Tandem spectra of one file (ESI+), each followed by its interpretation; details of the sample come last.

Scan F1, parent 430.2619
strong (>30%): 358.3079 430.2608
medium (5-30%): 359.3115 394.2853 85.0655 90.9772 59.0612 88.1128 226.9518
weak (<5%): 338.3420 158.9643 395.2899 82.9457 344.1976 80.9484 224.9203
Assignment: By mass alone: 88.1128 C5H14N+, 85.0655 C5H9O+, 59.0612 C2H7N2+. tR 3.8 min.

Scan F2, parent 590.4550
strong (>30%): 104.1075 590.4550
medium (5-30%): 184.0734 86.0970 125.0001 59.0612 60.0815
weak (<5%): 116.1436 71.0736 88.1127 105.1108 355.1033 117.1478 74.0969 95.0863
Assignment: A weak lead: LPC O-24:2, C32H64NO6P, [M+H]+. tR 3.9 min.

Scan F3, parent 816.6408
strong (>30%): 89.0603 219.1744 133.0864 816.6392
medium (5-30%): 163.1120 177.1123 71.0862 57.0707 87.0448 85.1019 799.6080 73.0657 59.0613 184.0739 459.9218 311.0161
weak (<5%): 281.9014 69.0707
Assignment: Main product ions: 219.1744 C15H23O+, 89.0603 C4H9O2+. [M+NH4]+ of C42H86O13; a weak lead is CCCCCCCCCCCCCCCCCCOCCOCCOCCOCCOCCOCCOCCOCCOCCOCCOCCOCCO or something close to it. Class: Organooxygen compounds. tR 3.9 min.
Structure candidates for C42H86O13 [M+NH4]+, most likely first: CCCCCCCCCCCCCCCCCCOCCOCCOCCOCCOCCOCCOCCOCCOCCOCCOCCOCCO (54%); none of these (46%)

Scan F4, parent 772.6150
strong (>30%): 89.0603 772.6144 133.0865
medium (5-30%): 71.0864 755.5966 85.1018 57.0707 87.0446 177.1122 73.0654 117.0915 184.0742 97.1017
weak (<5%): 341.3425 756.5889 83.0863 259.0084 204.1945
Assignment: Fragment formulas: 133.0865 C6H13O3+, 89.0603 C4H9O2+, 71.0864 C5H11+. [M+NH4]+ of C40H82O12; a weak lead is CCCCCCCCCCCCCCCCCCOCCOCCOCCOCCOCCOCCOCCOCCOCCOCCOCCO or something close to it. Class: Organooxygen compounds. tR 3.9 min.
Structure candidates for C40H82O12 [M+NH4]+, most likely first: CCCCCCCCCCCCCCCCCCOCCOCCOCCOCCOCCOCCOCCOCCOCCOCCOCCO (57%); none of these (43%)

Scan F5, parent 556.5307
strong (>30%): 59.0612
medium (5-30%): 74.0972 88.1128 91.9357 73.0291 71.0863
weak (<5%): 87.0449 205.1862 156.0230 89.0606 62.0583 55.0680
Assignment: By mass alone: 88.1128 C5H14N+, 74.0972 C4H12N+, 73.0291 C3H5O2+, 71.0863 C5H11+, 59.0612 C2H7N2+. tR 4.0 min.

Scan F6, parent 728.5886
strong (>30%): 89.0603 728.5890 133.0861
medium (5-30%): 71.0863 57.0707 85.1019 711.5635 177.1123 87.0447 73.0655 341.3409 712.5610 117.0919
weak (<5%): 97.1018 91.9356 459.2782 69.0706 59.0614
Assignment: Fragments: 711.5635 C38H79O11+, 87.0447 C4H7O2+, 85.1019 C6H13+, 73.0655 C4H9O+, 71.0863 C5H11+, 57.0707 C4H9+. [M+NH4]+ of C38H78O11; a weak lead is CCCCCCCCCCCCCCCCCCOCCOCCOCCOCCOCCOCCOCCOCCOCCOCCO or something close to it. Class: Organooxygen compounds. tR 4.0 min.
Structure candidates for C38H78O11 [M+NH4]+, most likely first: CCCCCCCCCCCCCCCCCCOCCOCCOCCOCCOCCOCCOCCOCCOCCOCCO (68%); none of these (32%)

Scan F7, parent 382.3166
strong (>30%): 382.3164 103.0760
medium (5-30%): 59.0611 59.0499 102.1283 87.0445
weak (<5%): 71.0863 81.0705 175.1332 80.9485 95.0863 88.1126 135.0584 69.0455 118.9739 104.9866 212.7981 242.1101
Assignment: By mass alone: 103.0760 C5H11O2+, 102.1283 C6H16N+, 95.0863 C7H11+, 87.0445 C4H7O2+, 81.0705 C6H9+, 71.0863 C5H11+, 59.0611 C2H7N2+, 59.0499 C3H7O+. tR 4.0 min.

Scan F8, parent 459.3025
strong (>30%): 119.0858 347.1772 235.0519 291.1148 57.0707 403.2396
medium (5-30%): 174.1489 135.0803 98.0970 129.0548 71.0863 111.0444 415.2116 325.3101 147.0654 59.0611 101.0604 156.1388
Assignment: Fragment formulas: 347.1772 C20H28O3P+, 291.1148 C16H20O3P+, 235.0519 C12H12O3P+, 119.0858 C9H11+. Ion formula probably C28H44O3P+. tR 4.0 min.
Structure candidates for C28H43O3P [M+H]+, most likely first: bis(2,4-ditert-butylphenyl) hydrogen phosphite, CC(C)(C)c1ccc(OP(O)Oc2ccc(C(C)(C)C)cc2C(C)(C)C)c(C(C)(C)C)c1 (33%); none of these (67%)

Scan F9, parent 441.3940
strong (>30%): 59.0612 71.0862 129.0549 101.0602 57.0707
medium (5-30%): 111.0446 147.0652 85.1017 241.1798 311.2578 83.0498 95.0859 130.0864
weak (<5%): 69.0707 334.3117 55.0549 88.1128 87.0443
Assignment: Fragments: 129.0549 C6H9O3+, 101.0602 C5H9O2+, 71.0862 C5H11+. C27H53O4+; most likely C27H52O4 as [M+H]+. No structure assigned. Class: Fatty Acyls. tR 4.0 min.
Structure candidates for C27H52O4 [M+H]+, most likely first: CCCCCCCCCCCCCOC(=O)CCCCC(=O)OCCCCCCCC (in silico) (14%); none of these (86%)

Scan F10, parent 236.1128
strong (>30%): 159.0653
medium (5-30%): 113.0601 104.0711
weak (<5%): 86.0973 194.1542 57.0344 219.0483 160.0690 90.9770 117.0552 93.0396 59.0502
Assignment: Assigned ions: 159.0653 C7H11O4+, 113.0601 C6H9O2+. Likely triacetin, CC(=O)OCC(COC(C)=O)OC(C)=O or a close isomer (C9H14O6, [M+NH4]+). tR 4.0 min.
Structure candidates for C9H14O6 [M+NH4]+, most likely first: triacetin, CC(=O)OCC(COC(C)=O)OC(C)=O (42%); 1,1-diacetyloxypropan-2-yl acetate, CC(=O)OC(C)C(OC(C)=O)OC(C)=O (4%); none of these (54%)

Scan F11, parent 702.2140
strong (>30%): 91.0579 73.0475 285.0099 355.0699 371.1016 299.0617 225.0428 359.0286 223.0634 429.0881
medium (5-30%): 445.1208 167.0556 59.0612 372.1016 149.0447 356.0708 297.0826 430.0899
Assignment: Likely siloxane background ion. tR 4.1 min.

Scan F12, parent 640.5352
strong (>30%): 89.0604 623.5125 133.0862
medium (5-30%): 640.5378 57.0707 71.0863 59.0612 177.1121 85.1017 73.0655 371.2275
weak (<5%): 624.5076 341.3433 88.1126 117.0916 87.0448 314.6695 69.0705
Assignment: Main product ions: 623.5125 C34H71O9+, 57.0707 C4H9+. [M+NH4]+ of C34H70O9; a weak lead is CCCCCCCCCCCCCCCCCCOCCOCCOCCOCCOCCOCCOCCOCCO or something close to it. Class: Organooxygen compounds. tR 4.1 min.
Structure candidates for C34H70O9 [M+NH4]+, most likely first: CCCCCCCCCCCCCCCCCCOCCOCCOCCOCCOCCOCCOCCOCCO (61%); none of these (39%)

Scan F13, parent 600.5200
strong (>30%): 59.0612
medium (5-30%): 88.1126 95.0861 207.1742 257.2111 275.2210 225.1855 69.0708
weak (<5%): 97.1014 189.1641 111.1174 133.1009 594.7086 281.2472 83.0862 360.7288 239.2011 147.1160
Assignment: By mass alone: 95.0861 C7H11+, 88.1126 C5H14N+, 69.0708 C5H9+, 59.0612 C2H7N2+. tR 4.1 min.

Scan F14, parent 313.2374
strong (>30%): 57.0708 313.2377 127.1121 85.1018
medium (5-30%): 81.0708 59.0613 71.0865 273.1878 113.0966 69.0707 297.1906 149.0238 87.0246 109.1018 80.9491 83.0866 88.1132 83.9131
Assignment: Peaks explained: 127.1121 C8H15O+, 113.0966 C7H13O+, 85.1018 C6H13+, 81.0708 C6H9+, 71.0865 C5H11+, 57.0708 C4H9+. Ion formula probably C18H33O4+. tR 4.2 min.

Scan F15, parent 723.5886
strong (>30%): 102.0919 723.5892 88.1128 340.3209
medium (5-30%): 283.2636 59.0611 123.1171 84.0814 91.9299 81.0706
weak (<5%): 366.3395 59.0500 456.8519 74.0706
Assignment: Formula candidates: C42H79N2O7+, score 0.30. By mass alone: 123.1171 C9H15+, 102.0919 C5H12NO+, 88.1128 C5H14N+, 84.0814 C5H10N+, 81.0706 C6H9+, 59.0611 C2H7N2+. tR 4.2 min.

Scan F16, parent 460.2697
strong (>30%): 119.0859 59.0612
medium (5-30%): 135.0803 415.2115 57.0706 85.1019
weak (<5%): 71.0863 281.1382 107.0860 120.0894 74.0971 69.0345 420.2819 299.2198 80.9483 83.0498 90.9772 194.1694
Assignment: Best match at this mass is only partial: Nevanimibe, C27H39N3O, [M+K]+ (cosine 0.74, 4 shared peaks). By mass alone: 119.0859 C9H11+, 85.1019 C6H13+, 59.0612 C2H7N2+, 57.0706 C4H9+. tR 4.3 min.

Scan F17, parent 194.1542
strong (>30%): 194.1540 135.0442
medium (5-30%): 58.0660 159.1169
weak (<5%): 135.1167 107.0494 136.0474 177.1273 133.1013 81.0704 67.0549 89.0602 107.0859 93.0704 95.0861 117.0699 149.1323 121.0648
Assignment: Assigned ions: 159.1169 C12H15+, 58.0660 C3H8N+. C12H20NO+; most likely C12H19NO as [M+H]+. No structure assigned. tR 4.3 min.

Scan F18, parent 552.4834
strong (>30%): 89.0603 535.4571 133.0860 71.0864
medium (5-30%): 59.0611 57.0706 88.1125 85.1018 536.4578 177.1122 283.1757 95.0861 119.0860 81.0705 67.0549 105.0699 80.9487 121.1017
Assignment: Main product ions: 535.4571 C30H63O7+, 283.1757 C12H27O7+, 95.0861 C7H11+, 85.1018 C6H13+, 71.0864 C5H11+, 57.0706 C4H9+. [M+NH4]+ of C30H62O7; a weak lead is CCCCCCCCCCCCCCCCCCOCCOCCOCCOCCOCCOCCO or something close to it. Class: Organooxygen compounds. tR 4.3 min.
Structure candidates for C30H62O7 [M+NH4]+, most likely first: CCCCCCCCCCCCCCCCCCOCCOCCOCCOCCOCCOCCO (62%); none of these (38%)

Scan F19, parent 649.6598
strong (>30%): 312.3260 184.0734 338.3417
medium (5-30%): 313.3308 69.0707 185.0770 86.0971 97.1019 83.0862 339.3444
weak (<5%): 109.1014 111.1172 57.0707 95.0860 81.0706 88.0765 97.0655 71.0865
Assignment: By mass alone: 97.1019 C7H13+, 86.0971 C5H12N+, 83.0862 C6H11+, 69.0707 C5H9+. tR 4.3 min.

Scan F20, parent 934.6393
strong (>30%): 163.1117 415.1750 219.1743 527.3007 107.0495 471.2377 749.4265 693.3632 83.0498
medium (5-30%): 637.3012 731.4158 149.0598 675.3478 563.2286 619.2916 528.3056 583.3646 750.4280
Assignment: Peaks explained: 415.1750 C23H27O7+, 163.1117 C11H15O+. Likely CC(C)(C)c1cc(CCC(=O)OCC(CO)(COC(=O)CCc2cc(C(C)(C)C)c(O)c(C(C)(C)C)c2)COC(=O)CCc2cc(C(C)(C)C)c(O)c(C(C)(C)C)c2)cc(C(C)(C)C)c1O (C56H84O10, [M+NH4]+). tR 4.4 min.
Structure candidates for C56H84O10 [M+NH4]+, most likely first: CC(C)(C)c1cc(CCC(=O)OCC(CO)(COC(=O)CCc2cc(C(C)(C)C)c(O)c(C(C)(C)C)c2)COC(=O)CCc2cc(C(C)(C)C)c(O)c(C(C)(C)C)c2)cc(C(C)(C)C)c1O (75%); none of these (25%)

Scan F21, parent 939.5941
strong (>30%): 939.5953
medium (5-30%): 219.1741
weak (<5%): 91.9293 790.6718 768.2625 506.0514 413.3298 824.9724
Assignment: Likely CC(C)(C)c1cc(CCC(=O)OCC(CO)(COC(=O)CCc2cc(C(C)(C)C)c(O)c(C(C)(C)C)c2)COC(=O)CCc2cc(C(C)(C)C)c(O)c(C(C)(C)C)c2)cc(C(C)(C)C)c1O (C56H84O10, [M+Na]+). This ion alone may not settle the call. tR 4.4 min.

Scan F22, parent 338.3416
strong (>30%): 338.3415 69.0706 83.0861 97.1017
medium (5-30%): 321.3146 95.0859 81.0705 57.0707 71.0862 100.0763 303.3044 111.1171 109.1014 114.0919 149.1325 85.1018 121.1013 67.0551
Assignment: Assigned ions: 83.0861 C6H11+, 69.0706 C5H9+. C22H44NO+; most likely C22H43NO as [M+H]+. No structure assigned. Class: Fatty Acyls. tR 4.4 min.

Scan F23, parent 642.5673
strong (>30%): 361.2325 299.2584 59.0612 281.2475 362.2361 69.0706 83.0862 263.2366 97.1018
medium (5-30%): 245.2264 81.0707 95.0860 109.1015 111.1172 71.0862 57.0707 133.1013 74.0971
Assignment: Main product ions: 299.2584 C18H35O3+, 281.2475 C18H33O2+, 245.2264 C18H29+, 97.1018 C7H13+, 83.0862 C6H11+, 69.0706 C5H9+. Ion formula probably C38H76NO6+. tR 4.4 min.

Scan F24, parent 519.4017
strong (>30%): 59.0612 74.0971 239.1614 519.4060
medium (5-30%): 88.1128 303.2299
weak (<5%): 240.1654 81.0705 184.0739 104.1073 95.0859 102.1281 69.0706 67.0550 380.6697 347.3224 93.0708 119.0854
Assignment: By mass alone: 88.1128 C5H14N+, 74.0971 C4H12N+, 59.0612 C2H7N2+. tR 4.4 min.

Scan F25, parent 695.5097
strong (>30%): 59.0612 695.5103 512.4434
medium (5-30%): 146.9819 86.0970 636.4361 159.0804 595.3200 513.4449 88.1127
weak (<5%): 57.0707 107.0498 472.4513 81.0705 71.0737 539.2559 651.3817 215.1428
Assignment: Fragments: 512.4434 C32H59NNaO2+, 146.9819 C2H5NaO4P+, 86.0970 C5H12N+, 59.0612 C2H7N2+. C37H73N2NaO6P+; most likely C37H73N2O6P as [M+Na]+. No structure assigned. tR 4.5 min.

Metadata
Organism or sample type: Homo sapiens
Study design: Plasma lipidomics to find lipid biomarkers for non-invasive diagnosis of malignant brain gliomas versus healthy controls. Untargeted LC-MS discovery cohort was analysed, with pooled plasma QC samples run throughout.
Preparation in this study: Plasma lipids extracted with chloroform/methanol (2:1); Ultimate 3000 LC with X-select CSH C18 column, Q-Exactive in data-dependent mode, ESI+ and ESI-; pooled plasma QC.
Extract: chloroform/methanol (2:1)
Material: plasma
Project: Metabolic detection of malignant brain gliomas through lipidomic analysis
Keywords: Malignant brain gliomas, Lipidomics
MassIVE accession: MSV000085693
